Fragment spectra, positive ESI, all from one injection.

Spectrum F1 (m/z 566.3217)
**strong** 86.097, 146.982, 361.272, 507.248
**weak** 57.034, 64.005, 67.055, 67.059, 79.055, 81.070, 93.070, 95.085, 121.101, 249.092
Likely formula C28H50NO7P ([M+Na]+, ion C28H50NNaO7P+). Likely class: Glycerophospholipids. Retention time: 9.5 min.

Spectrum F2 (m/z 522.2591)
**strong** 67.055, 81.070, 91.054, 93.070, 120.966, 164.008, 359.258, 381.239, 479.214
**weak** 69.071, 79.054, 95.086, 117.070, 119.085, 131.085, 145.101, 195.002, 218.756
Ion formula C25H42NNaO7P+; adduct and structure open. Retention time: 9.2 min.

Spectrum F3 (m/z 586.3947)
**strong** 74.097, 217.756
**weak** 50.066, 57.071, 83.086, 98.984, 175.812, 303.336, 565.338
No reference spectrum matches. Formula candidates: C31H56NO9+, score 0.56. By mass alone: 74.097 C4H12N+, 57.071 C4H9+. Retention time: 9.4 min.

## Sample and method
Organism or sample type: Saccharina latissima
Mass spectrometer: Q Exactive HF
Preparation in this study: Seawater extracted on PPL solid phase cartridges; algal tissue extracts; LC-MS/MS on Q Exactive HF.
Run details: setting: kelp forest site 1; material: algal tissue extract
Title: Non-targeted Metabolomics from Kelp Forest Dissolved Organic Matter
